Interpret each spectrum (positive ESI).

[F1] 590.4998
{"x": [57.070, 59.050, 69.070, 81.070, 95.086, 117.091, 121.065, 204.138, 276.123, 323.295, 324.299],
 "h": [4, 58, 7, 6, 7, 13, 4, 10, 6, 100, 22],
 "label": ["C4H9+", "C3H7O+", "C5H9+", "C6H9+", "C7H11+", "C6H13O2+", "C8H9O+", "C13H18NO+", "", "C21H39O2+", ""]}
Annotation: C33H68NO7+; most likely C33H64O7 as [M+NH4]+. No structure assigned. Likely class: Fatty Acyls. Estimated probability 0.89. Elutes at 7.5 min.

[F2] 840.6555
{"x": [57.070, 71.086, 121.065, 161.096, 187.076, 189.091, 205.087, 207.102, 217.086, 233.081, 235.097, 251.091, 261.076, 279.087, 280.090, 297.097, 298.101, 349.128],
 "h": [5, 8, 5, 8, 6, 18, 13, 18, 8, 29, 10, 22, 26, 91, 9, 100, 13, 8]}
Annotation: Low-mass fragments fit 121.065 C8H9O+, 71.086 C5H11+, 57.070 C4H9+. Elutes at 7.6 min.

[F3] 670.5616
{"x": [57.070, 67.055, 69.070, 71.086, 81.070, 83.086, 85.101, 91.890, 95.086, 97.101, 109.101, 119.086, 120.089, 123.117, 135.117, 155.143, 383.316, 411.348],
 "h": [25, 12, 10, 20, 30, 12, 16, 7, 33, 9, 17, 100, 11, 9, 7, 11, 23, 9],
 "label": ["C4H9+", "C5H7+", "C5H9+", "C5H11+", "C6H9+", "C6H11+", "C6H13+", "", "C7H11+", "C7H13+", "C8H13+", "C9H11+", "", "C9H15+", "C10H15+", "C10H19O+", "C23H43O4+", "C25H47O4+"]}
Annotation: Best ion formula, uncertain: C39H76NO7+. Elutes at 7.6 min.

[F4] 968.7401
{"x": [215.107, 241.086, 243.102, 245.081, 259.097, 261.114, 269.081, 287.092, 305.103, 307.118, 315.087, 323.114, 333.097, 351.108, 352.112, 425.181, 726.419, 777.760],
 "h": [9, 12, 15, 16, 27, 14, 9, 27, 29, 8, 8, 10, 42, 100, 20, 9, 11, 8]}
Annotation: No annotation. Elutes at 7.6 min.

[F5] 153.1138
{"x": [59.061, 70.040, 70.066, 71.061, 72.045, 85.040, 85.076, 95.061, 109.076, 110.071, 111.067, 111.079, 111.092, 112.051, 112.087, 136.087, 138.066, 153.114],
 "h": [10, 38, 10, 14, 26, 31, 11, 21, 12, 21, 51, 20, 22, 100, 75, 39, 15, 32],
 "label": ["C2H7N2+ loss of C5H6N2", "", "C4H8N+ loss of C3H5N3", "C3H7N2+ loss of C4H6N2", "", "", "C4H9N2+ loss of C3H4N2", "C5H7N2+ loss of C2H6N2", "C6H9N2+ loss of CH4N2", "C5H8N3+ loss of C2H5N", "C4H7N4+ loss of C3H6", "", "C6H11N2+ loss of CH2N2", "", "C5H10N3+ loss of C2H3N", "C7H10N3+ loss of NH3", "", "C7H13N4+ (precursor)"]}
Annotation: Ion formula C7H13N4+; adduct and structure open. Estimated probability 0.99. Elutes at 7.6 min.

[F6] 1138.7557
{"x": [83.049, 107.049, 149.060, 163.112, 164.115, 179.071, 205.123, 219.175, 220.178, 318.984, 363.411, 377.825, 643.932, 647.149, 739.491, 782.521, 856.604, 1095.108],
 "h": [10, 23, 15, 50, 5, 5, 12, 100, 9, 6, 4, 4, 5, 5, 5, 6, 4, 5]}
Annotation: Low-mass fragments fit 163.112 C11H15O+, 107.049 C7H7O+, 83.049 C5H7O+. Elutes at 7.6 min.

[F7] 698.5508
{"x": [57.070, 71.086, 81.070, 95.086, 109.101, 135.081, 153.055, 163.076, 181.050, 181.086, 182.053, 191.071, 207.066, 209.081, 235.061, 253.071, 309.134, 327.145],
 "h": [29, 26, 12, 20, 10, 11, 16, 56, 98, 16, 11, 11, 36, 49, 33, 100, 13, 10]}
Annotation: Low-mass fragments fit 153.055 C8H9O3+, 135.081 C9H11O+, 109.101 C8H13+, 95.086 C7H11+, 81.070 C6H9+, 71.086 C5H11+. Elutes at 7.6 min.

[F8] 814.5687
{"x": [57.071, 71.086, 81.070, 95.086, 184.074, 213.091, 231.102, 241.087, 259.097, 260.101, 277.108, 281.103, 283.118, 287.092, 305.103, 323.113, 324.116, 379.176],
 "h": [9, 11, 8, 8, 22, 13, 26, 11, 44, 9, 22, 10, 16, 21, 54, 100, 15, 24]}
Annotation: Low-mass fragments fit 95.086 C7H11+, 81.070 C6H9+, 71.086 C5H11+. Elutes at 7.6 min.

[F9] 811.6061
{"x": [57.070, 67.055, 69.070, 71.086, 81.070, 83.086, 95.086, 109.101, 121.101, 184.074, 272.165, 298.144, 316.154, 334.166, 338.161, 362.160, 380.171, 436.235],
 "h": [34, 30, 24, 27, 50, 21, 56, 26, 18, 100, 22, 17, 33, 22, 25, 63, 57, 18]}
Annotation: Low-mass fragments fit 121.101 C9H13+, 109.101 C8H13+, 95.086 C7H11+, 83.086 C6H11+, 81.070 C6H9+, 71.086 C5H11+, 69.070 C5H9+, 67.055 C5H7+, 57.070 C4H9+. Elutes at 7.6 min.

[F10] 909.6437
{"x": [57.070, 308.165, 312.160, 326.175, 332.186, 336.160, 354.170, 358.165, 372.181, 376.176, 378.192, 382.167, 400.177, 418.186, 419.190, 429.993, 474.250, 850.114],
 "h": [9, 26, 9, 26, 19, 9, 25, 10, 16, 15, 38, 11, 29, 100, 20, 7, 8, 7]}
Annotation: Low-mass fragments fit 57.070 C4H9+. Elutes at 7.7 min.

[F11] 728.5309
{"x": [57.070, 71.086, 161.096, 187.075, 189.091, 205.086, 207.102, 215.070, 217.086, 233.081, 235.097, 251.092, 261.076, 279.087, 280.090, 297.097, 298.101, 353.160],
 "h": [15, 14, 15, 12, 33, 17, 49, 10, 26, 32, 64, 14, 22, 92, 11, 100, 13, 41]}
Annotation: Low-mass fragments fit 71.086 C5H11+. Elutes at 7.7 min.

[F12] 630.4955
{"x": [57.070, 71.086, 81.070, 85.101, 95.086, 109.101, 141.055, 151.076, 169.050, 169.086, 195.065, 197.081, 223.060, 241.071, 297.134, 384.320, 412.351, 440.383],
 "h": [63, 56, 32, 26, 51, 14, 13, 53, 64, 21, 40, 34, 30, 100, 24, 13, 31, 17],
 "label": ["C4H9+", "C5H11+", "C6H9+", "C6H13+", "C7H11+", "C8H13+", "C7H9O3+", "C9H11O2+", "C8H9O4+", "C9H13O3+", "C10H11O4+", "C10H13O4+", "C11H11O5+", "C11H13O6+", "C15H21O6+", "", "", ""]}
Annotation: Best ion formula, uncertain: C35H68NO8+. This scan alone may not settle the call. Estimated probability 0.69. Elutes at 7.7 min.

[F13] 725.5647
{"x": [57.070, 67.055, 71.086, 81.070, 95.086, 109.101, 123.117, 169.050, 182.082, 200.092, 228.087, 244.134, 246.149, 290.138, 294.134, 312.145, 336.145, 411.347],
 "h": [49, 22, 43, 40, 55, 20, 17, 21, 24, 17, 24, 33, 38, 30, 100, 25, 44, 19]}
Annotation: Low-mass fragments fit 169.050 C8H9O4+, 123.117 C9H15+, 109.101 C8H13+, 95.086 C7H11+, 81.070 C6H9+, 71.086 C5H11+, 67.055 C5H7+. Elutes at 7.7 min.

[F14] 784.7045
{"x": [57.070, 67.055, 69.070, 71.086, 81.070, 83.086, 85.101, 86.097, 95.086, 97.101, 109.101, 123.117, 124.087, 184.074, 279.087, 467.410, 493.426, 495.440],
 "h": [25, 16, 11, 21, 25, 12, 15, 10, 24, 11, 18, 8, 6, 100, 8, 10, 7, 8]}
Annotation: Low-mass fragments fit 124.087 C6H10N3+, 123.117 C9H15+, 109.101 C8H13+, 97.101 C7H13+, 95.086 C7H11+, 86.097 C5H12N+, 85.101 C6H13+, 83.086 C6H11+, 81.070 C6H9+, 71.086 C5H11+, 69.070 C5H9+, 67.055 C5H7+. Elutes at 7.7 min.

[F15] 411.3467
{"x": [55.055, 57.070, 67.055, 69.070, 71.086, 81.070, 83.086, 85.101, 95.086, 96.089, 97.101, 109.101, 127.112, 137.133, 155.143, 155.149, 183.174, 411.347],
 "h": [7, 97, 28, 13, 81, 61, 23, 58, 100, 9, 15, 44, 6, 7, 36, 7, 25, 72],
 "label": ["C4H7+", "C4H9+", "C5H7+", "C5H9+", "C5H11+", "C6H9+", "C6H11+", "C6H13+", "C7H11+", "", "C7H13+", "C8H13+", "C8H15O+", "C10H17+", "C10H19O+", "", "C12H23O+", "C25H47O4+ (precursor)"]}
Annotation: Best ion formula, uncertain: C25H47O4+. Elutes at 7.7 min.

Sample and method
Sample origin: Mus musculus
Mass spectrometer: Q Exactive
Method: C18 positive mode DDA Q Exactive
Project: Maternal Infant Mouse Antibiotics
